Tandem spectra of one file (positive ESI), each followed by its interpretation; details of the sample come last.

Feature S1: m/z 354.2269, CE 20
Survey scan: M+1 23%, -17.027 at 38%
m/z 137.0603 [100][C8H9O2+] 138.0633 [12]
Interpretation: Best ion formula, uncertain: C19H32NO5+. tR 44 s.
Structure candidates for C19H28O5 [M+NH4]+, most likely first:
- 0.21 [6]-Gingerol monoacetate, CCCCCC(CC(=O)CCc1ccc(O)c(OC)c1)OC(C)=O
- 0.03 CCCCCC(=O)C(CCO)C(=O)CCc1ccc(O)c(OC)c1
- 0.76 none of these

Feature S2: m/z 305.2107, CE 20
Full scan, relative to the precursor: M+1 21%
m/z 145.0653 [100][C10H9O+] 177.0907 [67][C11H13O2+] 117.0712 [60][C9H9+] 137.0596 [52][C8H9O2+ (*Cc1ccc(O)c(OC)c1)] 162.0677 [25] 115.0548 [21][C9H7+] 178.0941 [12] 146.0690 [11] 122.0352 [7] 118.0740 [6] 127.0552 [4][C10H7+] 175.0749 [4][C11H11O2+] 189.0932 [4]
Interpretation: [M+H-H2O]+ of C19H30O4, probably 8-Gingerol, CCCCCCCC(O)CC(=O)CCc1ccc(O)c(OC)c1. Likely class: Phenols. tR 53 s.
Structure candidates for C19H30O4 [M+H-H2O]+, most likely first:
- 0.73 8-Gingerol, CCCCCCCC(O)CC(=O)CCc1ccc(O)c(OC)c1
- 0.27 none of these

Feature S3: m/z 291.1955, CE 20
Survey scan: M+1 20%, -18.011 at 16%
m/z 151.0768 [100][C9H11O2+] 137.0586 [63][C8H9O2+] 145.0286 [50][C9H5O2+] 177.0561 [45][C10H9O3+] 177.0902 [43][C11H13O2+] 137.0663 [36] 117.0363 [29] 107.0490 [21][C7H7O+] 146.0701 [20] 178.0987 [14] 118.0370 [13] 152.0817 [13] 117.0305 [11] 177.0407 [11]
Interpretation: Best ion formula, uncertain: C18H27O3+. tR 49 s.

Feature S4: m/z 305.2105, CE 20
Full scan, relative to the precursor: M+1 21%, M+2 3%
m/z 145.0654 [100][C10H9O+] 177.0921 [73][C11H13O2+] 117.0703 [59][C9H9+] 137.0602 [54][C8H9O2+ (*Cc1ccc(O)c(OC)c1)] 162.0693 [27] 115.0548 [24][C9H7+] 146.0680 [18] 118.0732 [9] 163.0747 [8] 178.0931 [7] 122.0356 [7] 138.0633 [6] 175.0759 [5][C11H11O2+] 116.0604 [5]
Interpretation: [M+H-H2O]+ of C19H30O4, probably 8-Gingerol, CCCCCCCC(O)CC(=O)CCc1ccc(O)c(OC)c1. Likely class: Phenols. tR 50 s.
Structure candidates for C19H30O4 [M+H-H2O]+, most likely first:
- 0.73 8-Gingerol, CCCCCCCC(O)CC(=O)CCc1ccc(O)c(OC)c1
- 0.27 none of these

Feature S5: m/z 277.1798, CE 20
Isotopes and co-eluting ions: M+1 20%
m/z 137.0607 [100][C8H9O2+] 122.0328 [11] 138.0620 [8] 122.0399 [6]
Interpretation: Best ion formula, uncertain: C17H25O3+. This spectrum alone may not be enough to confirm it. tR 51 s.

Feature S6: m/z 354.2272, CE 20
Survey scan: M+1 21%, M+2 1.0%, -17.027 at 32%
m/z 151.0765 [100][C9H11O2+] 137.0611 [100][C8H9O2+] 137.0679 [31] 177.0916 [29][C11H13O2+] 152.0779 [23] 138.0635 [21] 189.0883 [10] 191.1058 [8][C12H15O2+] 146.0718 [8] 117.0723 [7] 177.1026 [7] 122.0343 [6] 160.0910 [6] 178.0883 [6]
Interpretation: Best ion formula, uncertain: C19H32NO5+. tR 49 s.

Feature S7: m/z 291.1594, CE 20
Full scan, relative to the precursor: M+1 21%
m/z 137.0603 [100][C8H9O2+] 151.0764 [95][C9H11O2+] 145.0295 [55][C9H5O2+] 117.0322 [40][C8H5O+] 177.0580 [35] 177.0930 [29] 107.0500 [21][C7H7O+] 138.0635 [20] 146.0743 [19] 149.0599 [16][C9H9O2+] 122.0360 [14] 177.0828 [12] 146.0318 [11] 150.0635 [9]
Interpretation: C17H23O4+; most likely C17H22O4 as [M+H]+. No structure assigned. tR 52 s.
Structure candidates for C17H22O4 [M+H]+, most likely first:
- 0.44 [6]-Dehydrogingerdione, CCCCCC(=O)CC(=O)C=Cc1ccc(O)c(OC)c1
- 0.05 COc1cc(C=CC(=O)CC(=O)CC(C)(C)C)ccc1O
- 0.51 none of these

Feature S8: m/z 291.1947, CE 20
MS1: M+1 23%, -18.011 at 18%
m/z 151.0765 [100][C9H11O2+] 137.0589 [83][C8H9O2+] 177.0921 [56][C11H13O2+] 145.0258 [40] 177.0574 [31] 117.0322 [22][C8H5O+] 146.0721 [22] 105.0286 [12] 146.0865 [11] 147.0757 [10] 107.0520 [9] 177.0448 [9] 152.0805 [8] 122.0358 [7]
Interpretation: Best ion formula, uncertain: C18H27O3+. A better scan would help confirm this. tR 51 s.

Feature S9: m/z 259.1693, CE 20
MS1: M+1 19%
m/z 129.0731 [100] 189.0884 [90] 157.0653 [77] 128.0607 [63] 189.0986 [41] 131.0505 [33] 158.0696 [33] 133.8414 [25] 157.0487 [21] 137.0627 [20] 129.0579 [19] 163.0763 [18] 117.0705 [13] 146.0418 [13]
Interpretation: The ion is C17H23O2+. Another ion of the same compound would help confirm this. Some main peaks are unassigned, so the spectrum may be mixed. tR 46 s.

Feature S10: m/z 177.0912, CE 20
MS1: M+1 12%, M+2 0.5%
m/z 117.0700 [100][C9H9+ loss of C2H4O2] 115.0549 [75][C9H7+ loss of C2H6O2] 145.0665 [65] 137.0618 [39] 117.0343 [17][C8H5O+ loss of C3H8O] 146.0662 [16] 177.0900 [14][C11H13O2+ (precursor)] 103.0522 [10] 145.0554 [10] 134.0420 [8] 145.0302 [8] 118.0767 [8] 137.0518 [7] 164.0481 [6]
Interpretation: The ion is C11H13O2+. A better scan would help confirm this. tR 50 s.

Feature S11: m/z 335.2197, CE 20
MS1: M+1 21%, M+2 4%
m/z 151.0768 [100][C9H11O2+] 177.0914 [46][C11H13O2+] 137.0571 [28] 152.0797 [13] 160.0925 [12] 108.0601 [9] 148.0476 [7] 103.0516 [6] 179.0777 [6] 146.0746 [6] 147.0528 [5] 136.0533 [5] 123.0843 [4] 146.0661 [4]
Interpretation: C20H31O4+; most likely C20H30O4 as [M+H]+. No structure assigned. A better scan would help confirm this. tR 53 s.

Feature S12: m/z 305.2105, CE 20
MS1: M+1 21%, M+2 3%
m/z 145.0655 [100][C10H9O+] 177.0912 [66][C11H13O2+] 117.0705 [49][C9H9+] 137.0602 [46][C8H9O2+ (*Cc1ccc(O)c(OC)c1)] 162.0674 [24] 115.0544 [20][C9H7+] 146.0695 [13] 178.0933 [8] 122.0378 [7] 118.0757 [7] 143.0508 [6] 163.0744 [6][C10H11O2+] 116.0613 [5] 189.0915 [5][C12H13O2+]
Interpretation: [M+H-H2O]+ of C19H30O4, probably 8-Gingerol, CCCCCCCC(O)CC(=O)CCc1ccc(O)c(OC)c1. Likely class: Phenols. tR 51 s.
Structure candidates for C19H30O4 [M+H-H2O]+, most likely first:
- 0.73 8-Gingerol, CCCCCCCC(O)CC(=O)CCc1ccc(O)c(OC)c1
- 0.27 none of these

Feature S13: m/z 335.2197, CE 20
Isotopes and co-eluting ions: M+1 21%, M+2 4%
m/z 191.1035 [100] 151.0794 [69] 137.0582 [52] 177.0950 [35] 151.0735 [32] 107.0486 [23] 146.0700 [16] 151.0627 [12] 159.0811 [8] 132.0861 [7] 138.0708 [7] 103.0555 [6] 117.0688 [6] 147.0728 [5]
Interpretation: The ion is C20H31O4+. A better scan would help confirm this. Some main peaks are unassigned, so the spectrum may be mixed. tR 53 s.

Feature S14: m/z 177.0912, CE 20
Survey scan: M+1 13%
m/z 117.0710 [100][C9H9+ loss of C2H4O2] 145.0665 [69] 115.0545 [47][C9H7+ loss of C2H6O2] 137.0614 [37] 118.0754 [13] 117.0333 [12][C8H5O+ loss of C3H8O] 137.0514 [12] 177.0943 [10] 146.0701 [9] 137.0368 [6] 138.0692 [6] 145.0308 [5] 116.0608 [5] 117.0285 [5]
Interpretation: The ion is C11H13O2+. A better scan would help confirm this. tR 52 s.

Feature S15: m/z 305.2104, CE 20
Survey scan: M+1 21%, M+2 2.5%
m/z 145.0652 [100][C10H9O+] 177.0906 [72][C11H13O2+] 117.0709 [54][C9H9+] 137.0599 [44][C8H9O2+ (*Cc1ccc(O)c(OC)c1)] 162.0666 [32] 115.0552 [19][C9H7+] 146.0682 [15] 118.0738 [11] 178.0949 [11] 116.0591 [8] 131.0499 [6][C9H7O+] 122.0340 [6] 143.0525 [6] 127.0551 [5][C10H7+]
Interpretation: [M+H-H2O]+ of C19H30O4, probably 8-Gingerol, CCCCCCCC(O)CC(=O)CCc1ccc(O)c(OC)c1. Likely class: Phenols. tR 48 s.
Structure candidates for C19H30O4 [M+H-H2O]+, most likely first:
- 0.73 8-Gingerol, CCCCCCCC(O)CC(=O)CCc1ccc(O)c(OC)c1
- 0.27 none of these

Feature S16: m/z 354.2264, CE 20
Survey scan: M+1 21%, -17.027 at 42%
m/z 137.0600 [100][C8H9O2+] 138.0636 [10]
Interpretation: Best ion formula, uncertain: C19H32NO5+. tR 46 s.
Structure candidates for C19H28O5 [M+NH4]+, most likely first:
- 0.21 [6]-Gingerol monoacetate, CCCCCC(CC(=O)CCc1ccc(O)c(OC)c1)OC(C)=O
- 0.03 CCCCCC(=O)C(CCO)C(=O)CCc1ccc(O)c(OC)c1
- 0.76 none of these

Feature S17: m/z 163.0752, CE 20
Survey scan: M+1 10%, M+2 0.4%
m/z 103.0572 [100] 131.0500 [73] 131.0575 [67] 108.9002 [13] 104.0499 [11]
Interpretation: C10H11O2+; most likely C10H10O2 as [M+H]+. No structure assigned. Some main peaks are unassigned, so the spectrum may be mixed. tR 45 s.

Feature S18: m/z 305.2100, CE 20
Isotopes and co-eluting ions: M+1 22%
m/z 145.0656 [100][C10H9O+] 177.0909 [77][C11H13O2+] 117.0702 [68][C9H9+] 137.0598 [60][C8H9O2+ (*Cc1ccc(O)c(OC)c1)] 162.0676 [30] 115.0544 [29][C9H7+] 146.0699 [13] 118.0740 [8] 122.0370 [7] 178.0984 [6] 175.0760 [6][C11H11O2+] 143.0476 [6][C10H7O+] 163.0756 [5][C10H11O2+] 116.0633 [5]
Interpretation: [M+H-H2O]+ of C19H30O4, probably 8-Gingerol, CCCCCCCC(O)CC(=O)CCc1ccc(O)c(OC)c1. Likely class: Phenols. tR 47 s.
Structure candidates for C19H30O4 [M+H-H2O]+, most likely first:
- 0.73 8-Gingerol, CCCCCCCC(O)CC(=O)CCc1ccc(O)c(OC)c1
- 0.27 none of these

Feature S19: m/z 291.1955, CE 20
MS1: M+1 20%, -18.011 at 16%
m/z 151.0758 [100][C9H11O2+] 137.0609 [91][C8H9O2+] 177.0926 [89][C11H13O2+] 145.0291 [79][C9H5O2+] 177.0509 [60] 146.0748 [33] 117.0357 [16] 107.0499 [15][C7H7O+] 162.0672 [9] 122.0384 [8] 145.0641 [8][C10H9O+] 176.9922 [7] 122.0296 [7] 157.0620 [6]
Interpretation: Best ion formula, uncertain: C18H27O3+. tR 48 s.

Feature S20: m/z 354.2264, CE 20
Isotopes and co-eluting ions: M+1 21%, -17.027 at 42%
m/z 137.0604 [100][C8H9O2+] 138.0644 [10]
Interpretation: Best ion formula, uncertain: C19H32NO5+. tR 46 s.
Structure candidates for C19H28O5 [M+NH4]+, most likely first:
- 0.21 [6]-Gingerol monoacetate, CCCCCC(CC(=O)CCc1ccc(O)c(OC)c1)OC(C)=O
- 0.03 CCCCCC(=O)C(CCO)C(=O)CCc1ccc(O)c(OC)c1
- 0.76 none of these

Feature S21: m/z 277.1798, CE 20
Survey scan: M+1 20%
m/z 137.0602 [100][C8H9O2+] 122.0322 [13] 138.0658 [11] 122.0394 [11]
Interpretation: Best ion formula, uncertain: C17H25O3+. This spectrum alone may not be enough to confirm it. tR 50 s.
Structure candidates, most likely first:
- 0.23 6-Gingerol, CCCCCC(O)CC(=O)CCc1ccc(O)c(OC)c1 as [M+H-H2O]+
- 0.18 shogaol, CCCCCC=CC(=O)CCc1ccc(O)c(OC)c1 as [M+H]+
- 0.59 none of these

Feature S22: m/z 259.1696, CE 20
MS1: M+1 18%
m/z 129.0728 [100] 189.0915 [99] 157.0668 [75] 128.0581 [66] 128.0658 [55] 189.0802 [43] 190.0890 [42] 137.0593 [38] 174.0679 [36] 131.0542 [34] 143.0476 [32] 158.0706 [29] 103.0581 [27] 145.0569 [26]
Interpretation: Best ion formula, uncertain: C17H23O2+. Some main peaks are unassigned, so the spectrum may be mixed. tR 45 s.

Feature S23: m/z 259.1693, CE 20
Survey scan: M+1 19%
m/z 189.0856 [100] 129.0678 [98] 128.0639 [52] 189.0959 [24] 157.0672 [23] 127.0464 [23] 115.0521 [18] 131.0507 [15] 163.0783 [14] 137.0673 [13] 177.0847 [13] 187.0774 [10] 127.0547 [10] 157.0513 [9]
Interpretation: The ion is C17H23O2+. Another ion of the same compound would help confirm this. Some main peaks are unassigned, so the spectrum may be mixed. tR 47 s.

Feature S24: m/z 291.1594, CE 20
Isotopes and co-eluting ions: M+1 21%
m/z 137.0606 [100][C8H9O2+] 151.0761 [71][C9H11O2+] 145.0288 [63][C9H5O2+] 177.0535 [51][C10H9O3+] 177.0891 [34] 177.0990 [27] 117.0364 [17] 118.0362 [14] 147.0462 [13] 122.0345 [10] 178.0605 [10] 117.0301 [10] 134.0359 [8] 107.0517 [8]
Interpretation: Tentatively [6]-Dehydrogingerdione, CCCCCC(=O)CC(=O)C=Cc1ccc(O)c(OC)c1 (C17H22O4, [M+H]+). A better scan would help confirm this. tR 53 s.
Structure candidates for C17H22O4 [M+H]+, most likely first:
- 0.61 [6]-Dehydrogingerdione, CCCCCC(=O)CC(=O)C=Cc1ccc(O)c(OC)c1
- 0.39 none of these

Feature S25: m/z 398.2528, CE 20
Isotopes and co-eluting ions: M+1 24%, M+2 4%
m/z 137.0599 [100][C8H9O2+] 163.0754 [39][C10H11O2+] 131.0493 [20][C9H7O+] 177.0908 [13][C11H13O2+] 138.0640 [10] 261.1843 [9][C17H25O2+] 145.0658 [7][C10H9O+] 164.0774 [6]
Interpretation: Tentatively Diacetoxy-6-gingerdiol, CCCCCC(CC(CCc1ccc(O)c(OC)c1)OC(C)=O)OC(C)=O or a related isomer (C21H32O6, [M+NH4]+). Likely class: Fatty Acyls. tR 54 s.
Structure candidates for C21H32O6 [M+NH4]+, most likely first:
- 0.65 Diacetoxy-6-gingerdiol, CCCCCC(CC(CCc1ccc(O)c(OC)c1)OC(C)=O)OC(C)=O
- 0.35 none of these

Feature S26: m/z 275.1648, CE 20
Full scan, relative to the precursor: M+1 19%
m/z 137.0609 [100][C8H9O2+] 122.0384 [15] 177.0914 [12][C11H13O2+ loss of C6H10O] 151.0779 [10] 145.0652 [6][C10H9O+] 117.0727 [5] 138.0654 [4] 178.0804 [4]
Interpretation: Best ion formula, uncertain: C17H23O3+. A better scan would help confirm this. tR 53 s.

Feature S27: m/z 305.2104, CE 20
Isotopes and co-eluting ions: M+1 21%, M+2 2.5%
m/z 145.0659 [100][C10H9O+] 177.0911 [79][C11H13O2+] 117.0707 [62][C9H9+] 137.0600 [47][C8H9O2+ (*Cc1ccc(O)c(OC)c1)] 162.0691 [27] 115.0549 [25][C9H7+] 146.0686 [16] 178.0938 [11] 118.0738 [10] 138.0624 [9] 143.0485 [7][C10H7O+] 122.0368 [6] 163.0716 [6] 189.0925 [5][C12H13O2+]
Interpretation: [M+H-H2O]+ of C19H30O4, probably 8-Gingerol, CCCCCCCC(O)CC(=O)CCc1ccc(O)c(OC)c1. tR 49 s.
Structure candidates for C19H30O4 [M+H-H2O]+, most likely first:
- 0.73 8-Gingerol, CCCCCCCC(O)CC(=O)CCc1ccc(O)c(OC)c1
- 0.27 none of these

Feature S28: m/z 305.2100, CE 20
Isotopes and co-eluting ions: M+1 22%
m/z 145.0647 [100][C10H9O+] 177.0916 [56][C11H13O2+] 117.0701 [48][C9H9+] 137.0612 [39][C8H9O2+ (*Cc1ccc(O)c(OC)c1)] 115.0544 [30][C9H7+] 162.0681 [25] 146.0675 [11] 178.0977 [8] 162.0538 [8] 122.0373 [7] 118.0758 [6] 163.0757 [5][C10H11O2+] 107.0508 [4]
Interpretation: [M+H-H2O]+ of C19H30O4, probably 8-Gingerol, CCCCCCCC(O)CC(=O)CCc1ccc(O)c(OC)c1. Likely class: Phenols. tR 46 s.
Structure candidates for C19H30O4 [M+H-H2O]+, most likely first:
- 0.72 8-Gingerol, CCCCCCCC(O)CC(=O)CCc1ccc(O)c(OC)c1
- 0.28 none of these

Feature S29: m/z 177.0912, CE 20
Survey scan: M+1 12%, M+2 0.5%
m/z 117.0702 [100][C9H9+ loss of C2H4O2] 115.0539 [63][C9H7+ loss of C2H6O2] 145.0657 [50][C10H9O+ loss of CH4O] 137.0617 [24] 146.0713 [23] 117.0359 [14] 137.0529 [12] 127.0581 [9] 145.0266 [7] 138.0682 [7] 119.0465 [7] 106.0355 [6] 164.0448 [6] 107.0509 [5]
Interpretation: The ion is C11H13O2+. A better scan would help confirm this. tR 51 s.

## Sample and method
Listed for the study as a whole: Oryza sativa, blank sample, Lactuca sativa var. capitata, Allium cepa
MS platform: Waters Xevo G2 Q-Tof
Sample metadata: tissue: rhizome; organism: Zingiber officinale
Project: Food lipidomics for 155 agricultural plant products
